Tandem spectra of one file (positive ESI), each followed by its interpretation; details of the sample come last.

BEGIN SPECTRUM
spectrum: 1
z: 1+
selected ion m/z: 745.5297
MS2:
85.1017:18 (C6H13+);
87.0446:15 (C4H7O2+);
89.0602:100 (C4H9O2+);
90.0634:5;
97.1016:3;
117.0912:10 (C6H13O2+);
131.0704:4;
133.0860:50;
134.0893:4;
177.1120:13
END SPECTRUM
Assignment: Ion formula probably C37H77O14+. Likely class: Organooxygen compounds. RT = 320 s

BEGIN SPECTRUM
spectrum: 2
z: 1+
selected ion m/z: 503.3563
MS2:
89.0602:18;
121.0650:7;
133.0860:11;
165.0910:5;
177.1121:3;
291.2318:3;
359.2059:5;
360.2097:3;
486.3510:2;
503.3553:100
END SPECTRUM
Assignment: Fragments with one fitting formula: 121.0650 C8H9O+, 89.0602 C4H9O2+. No formula scored well. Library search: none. RT = 325 s

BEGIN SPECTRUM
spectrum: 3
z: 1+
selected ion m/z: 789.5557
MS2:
85.1017:18 (C6H13+);
87.0446:17 (C4H7O2+);
89.0602:100 (C4H9O2+);
90.0635:4;
97.1016:3;
117.0912:10 (C6H13O2+);
131.0704:4 (C6H11O3+);
133.0860:46;
177.1121:11
END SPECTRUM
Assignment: [M+H]+ of C39H80O15; a weak lead is CCCCCCCCCCCOCCOCCOCCOCCOCCOCCOCCOCCOCCOCCOCCOCCOCCOCCO or something close to it. Likely class: Organooxygen compounds. RT = 319 s.
Structure candidates for C39H80O15 [M+H]+, most likely first: CCCCCCCCCCCOCCOCCOCCOCCOCCOCCOCCOCCOCCOCCOCCOCCOCCOCCO, p=0.34; not listed, p=0.66

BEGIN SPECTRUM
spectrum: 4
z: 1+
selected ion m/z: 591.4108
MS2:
87.0445:2 (C4H7O2+);
89.0602:15 (C4H9O2+);
121.0650:3 (C8H9O+);
133.0860:10;
165.0909:2 (C10H13O2+);
177.1120:3;
247.2055:3 (C17H27O+);
291.2314:4 (C19H31O2+);
292.2350:1;
591.4077:100 (C31H59O10+ (precursor))
END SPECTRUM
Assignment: Ion formula probably C31H59O10+. Another ion of the same compound would help confirm this. RT = 323 s

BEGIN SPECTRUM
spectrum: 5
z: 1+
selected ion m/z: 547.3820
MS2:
87.0446:2 (C4H7O2+);
89.0602:15 (C4H9O2+);
121.0649:4 (C8H9O+);
133.0860:10;
165.0908:2 (C10H13O2+);
177.1121:3;
247.2054:2 (C17H27O+);
291.2313:3 (C19H31O2+);
403.2321:2 (C18H36NaO8+);
547.3814:100 (C27H56NaO9+ (precursor))
END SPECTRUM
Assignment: C27H56NaO9+; most likely C27H56O9 as [M+Na]+. No structure assigned. Likely class: Organooxygen compounds. Another ion of the same compound would help confirm this. RT = 323 s

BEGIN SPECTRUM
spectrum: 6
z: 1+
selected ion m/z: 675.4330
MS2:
85.1017:26 (C6H13+);
87.0446:51 (C4H7O2+);
89.0602:100 (C4H9O2+);
103.0394:69 (C4H7O3+);
121.0650:22 (C8H9O+);
131.0704:14 (C6H11O3+);
133.0860:61;
177.1123:14;
247.2057:14 (C17H27O+);
291.2316:16 (C19H31O2+)
END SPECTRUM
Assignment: C35H63O12+; most likely C35H62O12 as [M+H]+. No structure assigned. RT = 327 s.
Structure candidates for C35H62O12 [M+H]+, most likely first: CCCCCCCCCc1ccc(OCCOCCOCCOCCOCCOCCOCCOCCOCCOCC(=O)O)cc1, p=0.47; CCC(C)CCC(CC)c1ccc(OCCOCCOCCOCCOCCOCCOCCOCCOCCOCC(=O)O)cc1, p=0.03; not listed, p=0.50

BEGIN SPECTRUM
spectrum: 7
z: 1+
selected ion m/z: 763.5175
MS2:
85.1018:22 (C6H13+);
87.0446:33 (C4H7O2+);
89.0603:100 (C4H9O2+);
121.0650:16 (C8H9O+);
131.0704:10 (C6H11O3+);
133.0860:61;
147.0804:9 (C10H11O+);
177.1123:15;
261.2211:18 (C18H29O+);
305.2473:21 (C20H33O2+)
END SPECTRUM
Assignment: Ion formula probably C40H75O13+. RT = 328 s

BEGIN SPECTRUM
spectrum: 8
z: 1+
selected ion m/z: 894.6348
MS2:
85.1017:17 (C6H13+);
87.0445:18 (C4H7O2+);
89.0602:100 (C4H9O2+);
90.0634:4;
117.0912:12 (C6H13O2+);
131.0703:5 (C6H11O3+);
133.0859:51;
177.1120:16;
243.2316:5 (C15H31O2+);
287.2575:3
END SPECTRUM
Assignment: Likely CCCCCCCCCCCOCCOCCOCCOCCOCCOCCOCCOCCOCCOCCOCCOCCOCCOCCOCCOCCO or a close isomer (C43H88O17, [M+NH4]+). Likely class: Organooxygen compounds. RT = 319 s.
Structure candidates for C43H88O17 [M+NH4]+, most likely first: CCCCCCCCCCCOCCOCCOCCOCCOCCOCCOCCOCCOCCOCCOCCOCCOCCOCCOCCOCCO, p=0.70; not listed, p=0.30

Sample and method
Source given for the study: environmental samples
Mass spectrometer: Q Exactive
Study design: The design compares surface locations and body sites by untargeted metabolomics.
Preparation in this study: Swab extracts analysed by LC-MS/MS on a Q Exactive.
Area: back
Material: car surface swab
Title: MS Human habitat Group 3
